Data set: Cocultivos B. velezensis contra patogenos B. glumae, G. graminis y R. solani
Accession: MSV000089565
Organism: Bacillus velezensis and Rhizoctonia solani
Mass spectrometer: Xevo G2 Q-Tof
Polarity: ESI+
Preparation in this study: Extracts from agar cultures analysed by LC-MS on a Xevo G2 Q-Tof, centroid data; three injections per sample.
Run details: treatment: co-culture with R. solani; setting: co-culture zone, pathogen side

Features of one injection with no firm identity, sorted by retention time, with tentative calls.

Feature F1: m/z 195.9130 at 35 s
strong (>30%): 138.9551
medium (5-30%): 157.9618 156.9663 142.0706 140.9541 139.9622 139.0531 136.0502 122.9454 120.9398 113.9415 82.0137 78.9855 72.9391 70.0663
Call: Likely inorganic or metal-containing ion.

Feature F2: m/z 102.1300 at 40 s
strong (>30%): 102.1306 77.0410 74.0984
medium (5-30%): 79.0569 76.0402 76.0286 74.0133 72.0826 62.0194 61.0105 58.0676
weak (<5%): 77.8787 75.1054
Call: Losses from the precursor: C2H4 to 74.0984. No formula scored well. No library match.

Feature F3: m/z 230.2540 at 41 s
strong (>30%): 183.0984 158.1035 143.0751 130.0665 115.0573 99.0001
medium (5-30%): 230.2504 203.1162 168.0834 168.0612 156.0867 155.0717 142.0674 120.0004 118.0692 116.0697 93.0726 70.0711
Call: No formula scored well. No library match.

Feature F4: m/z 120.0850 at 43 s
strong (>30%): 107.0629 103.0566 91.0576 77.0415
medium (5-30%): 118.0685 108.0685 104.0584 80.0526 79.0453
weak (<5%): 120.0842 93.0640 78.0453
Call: Composition C5H14NS+; not identified further. A better scan would help confirm this.
Peak formulas, by exact mass: 120.0842 C5H14NS+ precursor; 91.0576 C4H11S+; 77.0415 C3H9S+

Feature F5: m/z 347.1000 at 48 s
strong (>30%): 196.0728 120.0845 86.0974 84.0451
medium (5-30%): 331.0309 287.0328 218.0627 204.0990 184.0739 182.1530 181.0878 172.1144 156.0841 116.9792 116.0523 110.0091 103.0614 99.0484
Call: Small ions: 86.0974 C5H12N+, 84.0451 C4H6NO+. Possible markers: 84.0451 (glutamate or glutamine fragment). No formula scored well. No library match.

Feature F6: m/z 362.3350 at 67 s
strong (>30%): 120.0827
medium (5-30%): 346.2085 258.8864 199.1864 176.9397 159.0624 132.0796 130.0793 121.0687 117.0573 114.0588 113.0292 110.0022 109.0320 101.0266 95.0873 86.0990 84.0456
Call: Small ions: 84.0456 C4H6NO+. Possible markers: 84.0456 (glutamate or glutamine fragment). No formula scored well. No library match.

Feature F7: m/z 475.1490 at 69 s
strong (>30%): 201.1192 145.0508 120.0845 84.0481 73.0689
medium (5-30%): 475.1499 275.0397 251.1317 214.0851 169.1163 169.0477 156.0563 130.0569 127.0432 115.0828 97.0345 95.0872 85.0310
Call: Small ions: 156.0563 C9H6N3+. No formula scored well. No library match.

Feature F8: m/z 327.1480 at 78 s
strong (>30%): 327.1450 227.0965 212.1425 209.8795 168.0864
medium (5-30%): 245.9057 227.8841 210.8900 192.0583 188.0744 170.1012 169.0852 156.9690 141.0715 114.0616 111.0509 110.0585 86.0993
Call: Small ions: 141.0715 C11H9+. No formula scored well. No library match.

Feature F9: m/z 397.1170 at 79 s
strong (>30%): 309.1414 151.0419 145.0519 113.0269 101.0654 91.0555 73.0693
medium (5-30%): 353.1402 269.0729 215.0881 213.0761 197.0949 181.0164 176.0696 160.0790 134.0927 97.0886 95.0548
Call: Small ions: 145.0519 C7H5N4+, 91.0555 C7H7+. Possible markers: 91.0555 (benzyl or tropylium). No formula scored well. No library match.

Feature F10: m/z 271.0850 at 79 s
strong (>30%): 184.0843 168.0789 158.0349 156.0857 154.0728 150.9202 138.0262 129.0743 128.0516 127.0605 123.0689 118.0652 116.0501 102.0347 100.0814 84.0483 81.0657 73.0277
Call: Small ions: 118.0652 C8H8N+, 116.0501 C8H6N+, 102.0347 C7H4N+. No formula scored well. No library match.

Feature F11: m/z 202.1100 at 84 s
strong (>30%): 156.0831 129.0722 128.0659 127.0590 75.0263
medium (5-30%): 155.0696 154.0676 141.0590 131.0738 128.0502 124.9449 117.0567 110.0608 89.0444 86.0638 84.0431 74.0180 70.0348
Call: Small ions: 128.0502 C9H6N+, 110.0608 C6H8NO+. No formula scored well. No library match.

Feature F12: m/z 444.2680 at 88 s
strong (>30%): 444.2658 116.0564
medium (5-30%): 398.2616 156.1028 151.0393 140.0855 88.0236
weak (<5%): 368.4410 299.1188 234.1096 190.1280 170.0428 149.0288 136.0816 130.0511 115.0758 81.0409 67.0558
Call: Losses from the precursor: CH2O2 to 398.2616. Small ions: 130.0511 C5H8NO3+. No formula scored well. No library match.

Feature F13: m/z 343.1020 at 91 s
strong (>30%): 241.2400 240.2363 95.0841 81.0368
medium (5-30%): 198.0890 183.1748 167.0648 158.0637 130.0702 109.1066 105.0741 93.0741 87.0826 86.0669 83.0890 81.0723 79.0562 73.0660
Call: Small ions: 73.0660 C4H9O+. No formula scored well. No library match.

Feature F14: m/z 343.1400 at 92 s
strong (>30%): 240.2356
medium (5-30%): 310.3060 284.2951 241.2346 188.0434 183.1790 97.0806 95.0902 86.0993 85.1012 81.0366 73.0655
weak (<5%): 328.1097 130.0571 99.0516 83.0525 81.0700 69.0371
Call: Small ions: 85.1012 C6H13+, 73.0655 C4H9O+. No formula scored well. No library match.

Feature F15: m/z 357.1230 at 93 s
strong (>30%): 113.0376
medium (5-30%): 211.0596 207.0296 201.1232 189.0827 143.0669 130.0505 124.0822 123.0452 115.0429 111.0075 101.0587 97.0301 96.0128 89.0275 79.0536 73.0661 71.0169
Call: Small ions: 130.0505 C5H8NO3+, 123.0452 C7H7O2+, 73.0661 C4H9O+. No formula scored well. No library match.

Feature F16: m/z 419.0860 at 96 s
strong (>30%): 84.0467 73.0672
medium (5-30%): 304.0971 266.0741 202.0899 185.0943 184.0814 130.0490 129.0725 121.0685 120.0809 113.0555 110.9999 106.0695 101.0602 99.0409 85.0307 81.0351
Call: Small ions: 120.0809 C8H10N+, 101.0602 C5H9O2+. Possible markers: 120.0809 (phenylalanine immonium). No formula scored well. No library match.

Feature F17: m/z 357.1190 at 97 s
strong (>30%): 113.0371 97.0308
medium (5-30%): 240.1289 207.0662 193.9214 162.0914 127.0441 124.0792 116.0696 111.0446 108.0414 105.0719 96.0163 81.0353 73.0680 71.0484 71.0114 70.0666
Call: No formula scored well. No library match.

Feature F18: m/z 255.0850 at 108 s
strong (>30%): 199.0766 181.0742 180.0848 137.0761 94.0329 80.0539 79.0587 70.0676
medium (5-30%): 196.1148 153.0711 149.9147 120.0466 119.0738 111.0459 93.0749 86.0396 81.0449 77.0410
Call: Small ions: 81.0449 C4H5N2+. No formula scored well. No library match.

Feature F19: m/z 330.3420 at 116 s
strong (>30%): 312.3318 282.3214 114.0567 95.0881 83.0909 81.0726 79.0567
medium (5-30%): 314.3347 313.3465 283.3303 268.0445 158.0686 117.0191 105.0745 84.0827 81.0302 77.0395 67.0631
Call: Losses from the precursor: H2O to 312.3318. Small ions: 77.0395 C6H5+. No formula scored well. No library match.

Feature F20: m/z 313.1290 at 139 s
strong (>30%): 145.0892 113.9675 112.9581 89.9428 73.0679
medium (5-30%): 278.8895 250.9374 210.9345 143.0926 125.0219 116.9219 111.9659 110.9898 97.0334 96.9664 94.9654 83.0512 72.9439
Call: No formula scored well. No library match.

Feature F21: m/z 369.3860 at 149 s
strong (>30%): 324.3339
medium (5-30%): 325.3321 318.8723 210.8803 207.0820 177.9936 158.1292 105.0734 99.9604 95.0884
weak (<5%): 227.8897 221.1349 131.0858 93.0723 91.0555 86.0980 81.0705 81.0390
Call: Composition C23H49N2O+; not identified further. A better scan would help confirm this. Much of the strong signal is not assigned to this ion.

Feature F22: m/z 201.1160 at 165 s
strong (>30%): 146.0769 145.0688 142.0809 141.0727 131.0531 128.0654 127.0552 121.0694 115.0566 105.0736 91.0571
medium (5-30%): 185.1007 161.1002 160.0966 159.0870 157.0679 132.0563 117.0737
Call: Small ions: 132.0563 C7H6N3+, 127.0552 C10H7+. No formula scored well. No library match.

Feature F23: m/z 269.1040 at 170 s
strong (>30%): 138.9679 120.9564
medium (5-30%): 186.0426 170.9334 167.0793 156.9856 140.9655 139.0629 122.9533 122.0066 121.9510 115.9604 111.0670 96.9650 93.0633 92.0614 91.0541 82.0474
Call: Small ions: 111.0670 C4H7N4+. No formula scored well. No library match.

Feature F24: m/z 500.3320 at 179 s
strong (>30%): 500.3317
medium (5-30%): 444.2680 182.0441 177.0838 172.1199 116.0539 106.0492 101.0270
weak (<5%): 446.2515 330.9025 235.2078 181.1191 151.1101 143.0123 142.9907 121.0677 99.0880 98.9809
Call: Losses from the precursor: C4H8 to 444.2680. Small ions: 172.1199 C6H14N5O+. No formula scored well. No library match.

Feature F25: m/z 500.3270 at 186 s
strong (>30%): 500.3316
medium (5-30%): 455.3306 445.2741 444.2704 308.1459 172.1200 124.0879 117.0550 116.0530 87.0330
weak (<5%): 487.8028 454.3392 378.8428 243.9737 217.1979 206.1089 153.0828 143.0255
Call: Small ions: 172.1200 C6H14N5O+, 124.0879 C6H10N3+, 117.0550 C5H9O3+. No formula scored well. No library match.
